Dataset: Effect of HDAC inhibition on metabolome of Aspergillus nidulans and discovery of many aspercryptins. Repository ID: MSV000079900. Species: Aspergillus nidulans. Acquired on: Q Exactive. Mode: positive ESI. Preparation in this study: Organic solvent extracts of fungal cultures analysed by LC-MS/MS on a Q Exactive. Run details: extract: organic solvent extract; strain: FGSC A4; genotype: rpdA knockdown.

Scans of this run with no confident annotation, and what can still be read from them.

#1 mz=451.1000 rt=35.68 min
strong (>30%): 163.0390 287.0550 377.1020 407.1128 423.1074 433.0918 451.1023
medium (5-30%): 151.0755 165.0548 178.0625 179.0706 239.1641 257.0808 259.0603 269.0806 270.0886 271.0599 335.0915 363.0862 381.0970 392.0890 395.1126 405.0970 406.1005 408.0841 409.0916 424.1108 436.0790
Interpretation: Neutral losses: H2O to 433.0918, CO to 423.1074, C2H2O to 409.0916. Best ion formula, uncertain: C22H20NaO9+. This ion alone may not settle the call.

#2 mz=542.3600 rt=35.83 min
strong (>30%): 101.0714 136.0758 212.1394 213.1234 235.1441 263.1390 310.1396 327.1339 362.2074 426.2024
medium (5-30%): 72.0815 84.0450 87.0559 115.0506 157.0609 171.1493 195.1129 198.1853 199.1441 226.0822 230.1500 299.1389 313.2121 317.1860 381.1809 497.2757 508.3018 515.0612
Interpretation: Small ions: 157.0609 C6H9N2O3+, 136.0758 C8H10NO+, 115.0506 C4H7N2O2+, 101.0714 C4H9N2O+, 87.0559 C3H7N2O+, 84.0450 C4H6NO+, 72.0815 C4H10N+. Often a marker: 136.0758 (tyrosine immonium); isomers are possible.

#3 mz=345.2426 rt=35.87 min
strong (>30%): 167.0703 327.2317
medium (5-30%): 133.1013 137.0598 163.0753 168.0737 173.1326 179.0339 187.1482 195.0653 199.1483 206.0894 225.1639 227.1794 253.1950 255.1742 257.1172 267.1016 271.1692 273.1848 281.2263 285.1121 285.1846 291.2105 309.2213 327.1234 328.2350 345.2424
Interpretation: Neutral losses: 2 H2O to 309.2213. Composition C22H33O3+; not identified further.

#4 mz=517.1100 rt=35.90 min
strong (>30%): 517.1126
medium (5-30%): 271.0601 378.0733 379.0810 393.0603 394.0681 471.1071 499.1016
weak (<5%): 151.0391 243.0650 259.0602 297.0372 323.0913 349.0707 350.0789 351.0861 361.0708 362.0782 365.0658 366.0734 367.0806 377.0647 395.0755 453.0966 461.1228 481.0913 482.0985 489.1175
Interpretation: Neutral losses: H2O to 499.1016, CO to 489.1175, 2 H2O to 481.0913, CH2O2 to 471.1071. Candidate ion formulas, none certain: C26H22NaO10+ (100% of fragment height); C15H27N4O12P2+ (100% of fragment height). The first would be C26H22O10 as [M+Na]+.

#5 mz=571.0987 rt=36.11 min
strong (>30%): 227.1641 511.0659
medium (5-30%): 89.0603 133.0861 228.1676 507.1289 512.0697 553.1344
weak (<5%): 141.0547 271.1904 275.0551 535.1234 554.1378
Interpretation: Small ions: 133.0861 C6H13O3+, 89.0603 C4H9O2+.

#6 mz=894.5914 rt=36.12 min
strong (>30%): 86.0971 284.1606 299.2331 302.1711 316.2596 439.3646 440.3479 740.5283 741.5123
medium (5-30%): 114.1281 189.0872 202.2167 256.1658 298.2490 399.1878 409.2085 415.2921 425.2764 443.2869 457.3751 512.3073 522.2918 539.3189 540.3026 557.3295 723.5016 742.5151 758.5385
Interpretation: Small ions: 114.1281 C7H16N+, 86.0971 C5H12N+. Often a marker: 86.0971 (leucine or isoleucine immonium); isomers are possible.

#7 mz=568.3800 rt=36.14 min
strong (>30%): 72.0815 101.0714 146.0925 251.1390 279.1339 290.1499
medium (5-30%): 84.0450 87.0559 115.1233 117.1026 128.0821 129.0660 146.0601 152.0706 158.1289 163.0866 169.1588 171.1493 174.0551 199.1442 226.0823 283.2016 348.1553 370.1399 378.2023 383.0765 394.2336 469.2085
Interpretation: Small ions: 158.1289 C7H16N3O+, 146.0925 C5H12N3O2+, 128.0821 C5H10N3O+, 117.1026 C5H13N2O+, 115.1233 C6H15N2+, 101.0714 C4H9N2O+, 84.0450 C4H6NO+, 72.0815 C4H10N+.

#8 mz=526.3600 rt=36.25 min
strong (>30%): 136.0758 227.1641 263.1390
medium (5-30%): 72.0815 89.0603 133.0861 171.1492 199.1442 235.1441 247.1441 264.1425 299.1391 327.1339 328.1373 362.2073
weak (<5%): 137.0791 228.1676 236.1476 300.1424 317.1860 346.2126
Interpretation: Small ions: 136.0758 C8H10NO+, 133.0861 C6H13O3+, 89.0603 C4H9O2+, 72.0815 C4H10N+. Often a marker: 136.0758 (tyrosine immonium); isomers are possible.

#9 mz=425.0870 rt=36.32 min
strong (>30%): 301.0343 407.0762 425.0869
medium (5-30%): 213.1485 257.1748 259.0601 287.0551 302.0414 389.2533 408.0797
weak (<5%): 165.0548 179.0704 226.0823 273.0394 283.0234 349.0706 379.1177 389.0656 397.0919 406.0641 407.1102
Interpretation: Assigned ions: 407.0762 C22H15O8+, 301.0343 C15H9O7+, 287.0551 C15H11O6+. Ion C22H17O9+, likely [M+H]+ of C22H16O9; structure open.

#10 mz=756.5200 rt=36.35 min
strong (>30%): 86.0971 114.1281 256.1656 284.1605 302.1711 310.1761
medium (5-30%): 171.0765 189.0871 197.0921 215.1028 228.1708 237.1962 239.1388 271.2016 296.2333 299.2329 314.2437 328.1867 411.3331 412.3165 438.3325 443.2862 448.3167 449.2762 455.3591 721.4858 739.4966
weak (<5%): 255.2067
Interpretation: Small ions: 171.0765 C7H11N2O3+, 114.1281 C7H16N+, 86.0971 C5H12N+. Often a marker: 86.0971 (leucine or isoleucine immonium); isomers are possible.

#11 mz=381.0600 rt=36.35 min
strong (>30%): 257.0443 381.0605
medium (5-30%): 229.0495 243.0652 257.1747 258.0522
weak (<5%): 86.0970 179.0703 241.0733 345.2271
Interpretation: Small ions: 86.0970 C5H12N+. Candidate ion formulas, none certain: C15H14ClN4O6+ (67% of fragment height).

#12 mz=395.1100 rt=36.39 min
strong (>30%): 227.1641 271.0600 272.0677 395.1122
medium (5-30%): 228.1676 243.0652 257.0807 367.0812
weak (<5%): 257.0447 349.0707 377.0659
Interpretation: Best ion formula, uncertain: C20H20NaO7+.

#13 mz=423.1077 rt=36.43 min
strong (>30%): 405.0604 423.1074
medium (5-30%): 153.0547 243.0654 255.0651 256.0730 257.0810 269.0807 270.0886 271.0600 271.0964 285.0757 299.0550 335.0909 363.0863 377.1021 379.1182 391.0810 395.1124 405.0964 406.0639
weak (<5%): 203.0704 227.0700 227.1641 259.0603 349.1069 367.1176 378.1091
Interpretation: Composition C23H19O8+; not identified further.

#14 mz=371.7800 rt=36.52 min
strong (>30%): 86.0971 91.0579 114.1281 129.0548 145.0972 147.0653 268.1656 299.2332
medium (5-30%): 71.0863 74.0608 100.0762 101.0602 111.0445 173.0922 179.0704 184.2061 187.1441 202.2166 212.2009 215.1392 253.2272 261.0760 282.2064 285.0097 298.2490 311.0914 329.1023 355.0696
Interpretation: Small ions: 145.0972 C6H13N2O2+, 129.0548 C6H9O3+, 114.1281 C7H16N+, 111.0445 C6H7O2+, 101.0602 C5H9O2+, 100.0762 C5H10NO+, 86.0971 C5H12N+, 71.0863 C5H11+. Often a marker: 86.0971 (leucine or isoleucine immonium); isomers are possible.

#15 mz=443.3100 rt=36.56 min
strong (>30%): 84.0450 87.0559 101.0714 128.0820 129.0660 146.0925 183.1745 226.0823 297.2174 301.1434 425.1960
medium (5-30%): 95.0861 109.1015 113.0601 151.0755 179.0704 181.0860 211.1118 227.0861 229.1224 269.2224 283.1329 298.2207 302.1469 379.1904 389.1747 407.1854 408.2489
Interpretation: Small ions: 146.0925 C5H12N3O2+, 129.0660 C5H9N2O2+, 128.0820 C5H10N3O+, 113.0601 C6H9O2+, 101.0714 C4H9N2O+, 95.0861 C7H11+, 87.0559 C3H7N2O+, 84.0450 C4H6NO+. Often a marker: 84.0450 (glutamate or glutamine fragment); isomers are possible.

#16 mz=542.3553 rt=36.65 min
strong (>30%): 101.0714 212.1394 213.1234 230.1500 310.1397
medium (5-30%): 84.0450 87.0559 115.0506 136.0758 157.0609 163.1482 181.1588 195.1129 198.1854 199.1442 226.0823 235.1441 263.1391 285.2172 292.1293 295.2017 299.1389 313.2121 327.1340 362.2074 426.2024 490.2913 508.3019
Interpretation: Assigned ions: 310.1397 C14H20N3O5+, 263.1391 C14H19N2O3+, 230.1500 C10H20N3O3+, 213.1234 C10H17N2O3+, 212.1394 C10H18N3O2+, 101.0714 C4H9N2O+. Tentatively CCCCCCCCCC(O)CC(=O)NC(CC(N)=O)C(=O)NC(CCC(N)=O)C(=O)NC(C=O)C(C)C or a related isomer (C26H47N5O7, [M+H]+). Class: Carboxylic acids and derivatives.
Structure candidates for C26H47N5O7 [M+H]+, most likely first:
CCCCCCCCCC(O)CC(=O)NC(CC(N)=O)C(=O)NC(CCC(N)=O)C(=O)NC(C=O)C(C)C: 0.32
not listed: 0.68

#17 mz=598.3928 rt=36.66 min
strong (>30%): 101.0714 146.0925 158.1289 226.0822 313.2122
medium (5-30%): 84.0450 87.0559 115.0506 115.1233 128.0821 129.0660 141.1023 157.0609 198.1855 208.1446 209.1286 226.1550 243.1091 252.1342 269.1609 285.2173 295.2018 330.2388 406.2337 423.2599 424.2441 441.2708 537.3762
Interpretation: Main product ions: 226.0822 C9H12N3O4+, 158.1289 C7H16N3O+, 146.0925 C5H12N3O2+, 115.1233 C6H15N2+, 115.0506 C4H7N2O2+, 101.0714 C4H9N2O+. Ion C28H52N7O7+, likely [M+H]+ of C28H51N7O7; structure open.

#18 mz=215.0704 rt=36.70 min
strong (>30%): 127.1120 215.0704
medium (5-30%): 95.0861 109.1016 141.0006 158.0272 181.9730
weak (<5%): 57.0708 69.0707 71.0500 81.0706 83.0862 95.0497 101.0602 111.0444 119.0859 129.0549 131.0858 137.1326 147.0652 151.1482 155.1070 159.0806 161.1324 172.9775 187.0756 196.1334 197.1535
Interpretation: Neutral losses: CO to 187.0756. Best ion formula, uncertain: C13H11O3+. This spectrum alone may not be enough to confirm it.

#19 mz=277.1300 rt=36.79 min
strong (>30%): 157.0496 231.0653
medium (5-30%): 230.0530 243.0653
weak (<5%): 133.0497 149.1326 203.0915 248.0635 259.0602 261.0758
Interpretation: Tentatively Triethyl citrate, CCOC(=O)CC(O)(CC(=O)OCC)C(=O)OCC or a related isomer (C12H20O7, [M+H]+).
Structure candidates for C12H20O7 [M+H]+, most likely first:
Triethyl citrate, CCOC(=O)CC(O)(CC(=O)OCC)C(=O)OCC: 0.41
not listed: 0.59
